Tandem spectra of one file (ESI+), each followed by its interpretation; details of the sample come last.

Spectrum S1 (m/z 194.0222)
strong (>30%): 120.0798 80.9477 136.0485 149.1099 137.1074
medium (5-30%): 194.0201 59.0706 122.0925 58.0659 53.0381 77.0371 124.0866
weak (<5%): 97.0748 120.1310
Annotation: By mass alone: 53.0381 C4H5+.

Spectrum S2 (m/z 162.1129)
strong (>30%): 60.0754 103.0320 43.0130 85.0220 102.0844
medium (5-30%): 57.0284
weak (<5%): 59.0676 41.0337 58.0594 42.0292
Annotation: Ion formula probably C7H16NO3+. Some main peaks are unassigned, so the spectrum may be mixed.

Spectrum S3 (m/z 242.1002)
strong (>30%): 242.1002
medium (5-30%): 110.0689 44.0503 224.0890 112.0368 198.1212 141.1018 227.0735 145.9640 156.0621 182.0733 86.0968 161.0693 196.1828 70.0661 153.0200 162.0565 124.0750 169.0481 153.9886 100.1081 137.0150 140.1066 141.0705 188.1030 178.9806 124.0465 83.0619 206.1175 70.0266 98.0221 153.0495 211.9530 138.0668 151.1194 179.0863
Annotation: The ion is C9H17NNaO5+. This ion alone may not settle the call.

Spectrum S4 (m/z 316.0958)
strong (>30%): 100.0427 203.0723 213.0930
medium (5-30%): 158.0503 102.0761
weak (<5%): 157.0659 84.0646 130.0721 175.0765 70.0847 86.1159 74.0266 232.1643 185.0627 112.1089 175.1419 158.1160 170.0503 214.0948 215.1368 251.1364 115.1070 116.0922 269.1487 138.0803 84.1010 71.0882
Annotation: Likely formula C12H17N3O5S ([M+H]+, ion C12H18N3O5S+). Likely class: Carboxylic acids and derivatives. This scan alone may not settle the call.
Assigned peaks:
- 213.0930 = C9H15N3OS+•

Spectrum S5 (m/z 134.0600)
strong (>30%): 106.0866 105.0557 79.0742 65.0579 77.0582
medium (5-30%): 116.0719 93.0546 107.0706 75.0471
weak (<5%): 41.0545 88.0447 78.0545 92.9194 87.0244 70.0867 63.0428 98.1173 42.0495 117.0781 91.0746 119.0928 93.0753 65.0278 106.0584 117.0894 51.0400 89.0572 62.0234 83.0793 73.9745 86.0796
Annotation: Ion formula probably C8H8NO+. This ion alone may not settle the call. Some main peaks are unassigned, so the spectrum may be mixed.

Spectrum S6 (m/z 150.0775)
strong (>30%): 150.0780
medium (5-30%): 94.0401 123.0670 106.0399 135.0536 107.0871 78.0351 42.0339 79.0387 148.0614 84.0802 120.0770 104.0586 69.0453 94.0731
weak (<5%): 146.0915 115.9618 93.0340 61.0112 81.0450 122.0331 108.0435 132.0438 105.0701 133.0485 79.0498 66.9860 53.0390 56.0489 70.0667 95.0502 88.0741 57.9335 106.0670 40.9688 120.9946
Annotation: Likely formula C6H7N5 ([M+H]+, ion C6H8N5+).

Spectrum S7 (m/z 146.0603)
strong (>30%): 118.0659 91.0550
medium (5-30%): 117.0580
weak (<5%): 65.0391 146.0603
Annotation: Ion formula probably C9H8NO+. Possibly formed in the source.
Assigned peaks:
- 91.0550 = C7H7+ loss of C2HNO
- 117.0580 = C8H7N+•
- 118.0659 = C8H8N+ loss of CO
- 146.0603 = C9H8NO+ (precursor)

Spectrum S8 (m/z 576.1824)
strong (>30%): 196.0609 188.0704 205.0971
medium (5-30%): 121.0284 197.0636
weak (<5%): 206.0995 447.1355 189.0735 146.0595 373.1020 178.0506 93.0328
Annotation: Tentative formulas, best first: C26H30N3O12+ (93% of fragment height).

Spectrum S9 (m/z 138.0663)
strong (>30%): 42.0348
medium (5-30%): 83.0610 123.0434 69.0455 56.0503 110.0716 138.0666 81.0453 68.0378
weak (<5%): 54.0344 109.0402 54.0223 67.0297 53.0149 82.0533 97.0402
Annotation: Ion formula probably C6H8N3O+. This spectrum alone may not be enough to confirm it.

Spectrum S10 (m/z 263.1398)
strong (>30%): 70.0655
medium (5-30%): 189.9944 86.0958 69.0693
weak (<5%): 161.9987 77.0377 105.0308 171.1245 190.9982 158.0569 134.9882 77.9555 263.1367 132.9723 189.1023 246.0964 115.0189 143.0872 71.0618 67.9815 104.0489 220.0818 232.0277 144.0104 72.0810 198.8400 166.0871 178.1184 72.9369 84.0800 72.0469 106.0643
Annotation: Ion formula probably C14H19N2O3+. This spectrum alone may not be enough to confirm it.
Assigned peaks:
- 69.0693 = C5H9+
- 70.0655 = C4H8N+
- 77.0377 = C6H5+
- 86.0958 = C5H12N+
- 263.1367 = C14H19N2O3+ (precursor)
Structure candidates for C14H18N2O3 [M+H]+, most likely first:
- Prolylyphenylalanine, O=C(O)C(Cc1ccccc1)NC(=O)C1CCCN1 0.30
- none of these 0.70

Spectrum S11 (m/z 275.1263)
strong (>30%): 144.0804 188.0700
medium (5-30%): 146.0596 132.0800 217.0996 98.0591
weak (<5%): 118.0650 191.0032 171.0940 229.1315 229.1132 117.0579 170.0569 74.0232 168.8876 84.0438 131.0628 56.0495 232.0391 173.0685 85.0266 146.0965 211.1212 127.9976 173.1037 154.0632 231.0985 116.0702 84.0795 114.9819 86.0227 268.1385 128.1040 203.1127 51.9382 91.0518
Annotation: By mass alone: 144.0804 C10H10N+, 132.0800 C9H10N+.

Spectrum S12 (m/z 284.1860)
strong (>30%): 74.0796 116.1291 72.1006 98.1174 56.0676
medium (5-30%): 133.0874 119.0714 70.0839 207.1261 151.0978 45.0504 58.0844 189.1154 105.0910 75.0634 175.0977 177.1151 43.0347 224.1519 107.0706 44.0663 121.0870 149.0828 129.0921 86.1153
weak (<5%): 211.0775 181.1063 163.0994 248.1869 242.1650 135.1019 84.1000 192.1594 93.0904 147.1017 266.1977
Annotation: By mass alone: 151.0978 C7H11N4+, 107.0706 C4H11O3+, 105.0910 C5H13O2+.

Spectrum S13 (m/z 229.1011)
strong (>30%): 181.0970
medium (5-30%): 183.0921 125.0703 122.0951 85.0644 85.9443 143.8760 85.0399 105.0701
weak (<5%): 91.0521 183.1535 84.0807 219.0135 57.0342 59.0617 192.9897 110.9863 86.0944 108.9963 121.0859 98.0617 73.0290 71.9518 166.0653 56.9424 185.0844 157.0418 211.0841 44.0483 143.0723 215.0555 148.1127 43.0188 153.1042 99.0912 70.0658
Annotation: Ion formula probably C10H17N2O2S+.
Assigned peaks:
- 85.0399 = C3H5N2O+
- 85.0644 = C5H9O+
- 105.0701 = C8H9+
- 125.0703 = C6H9N2O+
- 181.0970 = C9H13N2O2+ loss of CH4S
Structure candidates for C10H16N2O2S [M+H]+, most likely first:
- cyclo(methionylpropyl), CSCCC1NC(=O)C2CCCN2C1=O 0.34
- none of these 0.66

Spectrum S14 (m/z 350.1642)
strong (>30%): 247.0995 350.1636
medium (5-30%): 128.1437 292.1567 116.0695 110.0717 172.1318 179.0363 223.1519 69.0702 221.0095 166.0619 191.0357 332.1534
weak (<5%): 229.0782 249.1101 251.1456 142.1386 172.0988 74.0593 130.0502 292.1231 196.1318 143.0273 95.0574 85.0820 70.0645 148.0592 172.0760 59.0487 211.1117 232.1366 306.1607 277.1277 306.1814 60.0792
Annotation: Likely formula C18H24ClN3O2 ([M+H]+, ion C18H25ClN3O2+). Likely class: Quinolines and derivatives.
Assigned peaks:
- 69.0702 = C5H9+
- 74.0593 = C3H8NO+
- 110.0717 = C5H8N3+
- 116.0695 = C5H10NO2+
- 128.1437 = C8H18N+
- 166.0619 = C6H13ClNO2+
- 179.0363 = C9H8ClN2+
- 229.0782 = C15H14Cl+
- 247.0995 = C14H16ClN2+
- 292.1567 = C16H23ClN3+ loss of C2H2O2
- 332.1534 = C18H23ClN3O+ loss of H2O
- 350.1636 = C18H25ClN3O2+ (precursor)
Structure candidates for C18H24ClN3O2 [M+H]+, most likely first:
- CCN(CCCC(C)Nc1ccnc2cccc(Cl)c12)CC(=O)O (in silico) 0.06
- CC(=O)OCCNCCCC(C)Nc1ccnc2cc(Cl)ccc12 (in silico) 0.05
- CCN(CCCC(C)Nc1ccnc2cc(Cl)ccc12)CC(=O)O (in silico) 0.04
- none of these 0.85

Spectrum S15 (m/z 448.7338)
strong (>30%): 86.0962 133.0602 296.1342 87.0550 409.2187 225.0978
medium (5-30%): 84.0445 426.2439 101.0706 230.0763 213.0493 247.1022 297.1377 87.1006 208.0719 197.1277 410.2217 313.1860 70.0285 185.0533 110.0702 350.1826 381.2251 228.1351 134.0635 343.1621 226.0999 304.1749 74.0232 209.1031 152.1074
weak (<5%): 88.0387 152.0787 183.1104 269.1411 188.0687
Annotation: By mass alone: 152.1074 C9H14NO+, 101.0706 C4H9N2O+, 87.0550 C3H7N2O+, 86.0962 C5H12N+, 84.0445 C4H6NO+, 74.0232 C2H4NO2+, 70.0285 C3H4NO+. Possible markers: 86.0962 (leucine or isoleucine immonium), 84.0445 (glutamate or glutamine fragment).

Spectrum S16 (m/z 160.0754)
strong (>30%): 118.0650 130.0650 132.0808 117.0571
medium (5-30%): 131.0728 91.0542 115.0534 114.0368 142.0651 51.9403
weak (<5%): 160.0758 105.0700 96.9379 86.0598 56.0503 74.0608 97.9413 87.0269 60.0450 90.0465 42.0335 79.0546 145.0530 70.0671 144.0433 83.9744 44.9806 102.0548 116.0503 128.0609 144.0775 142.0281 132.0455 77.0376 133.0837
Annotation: [M+H]+ of C10H9NO; probably Indole-3-acetaldehyde, O=CCc1c[nH]c2ccccc12 or a near isomer. Likely class: Indoles and derivatives.
Assigned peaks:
- 56.0503 = C3H6N+
- 91.0542 = C7H7+ loss of C3H3NO
- 105.0700 = C8H9+ loss of C2HNO
- 115.0534 = C9H7+ loss of CH3NO
- 117.0571 = C8H7N+•
- 118.0650 = C8H8N+ loss of C2H2O
- 130.0650 = C9H8N+ loss of CH2O
- 131.0728 = C9H9N+•
- 132.0808 = C9H10N+ loss of CO
- 142.0651 = C10H8N+ loss of H2O
- 160.0758 = C10H10NO+ (precursor)
Structure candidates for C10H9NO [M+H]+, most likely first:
- Indole-3-acetaldehyde, O=CCc1c[nH]c2ccccc12 0.38
- none of these 0.62

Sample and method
Species: Homo sapiens
MS platform: 6545 Q-TOF LC/MS
Run details: dose: 50 uL injection
Dataset: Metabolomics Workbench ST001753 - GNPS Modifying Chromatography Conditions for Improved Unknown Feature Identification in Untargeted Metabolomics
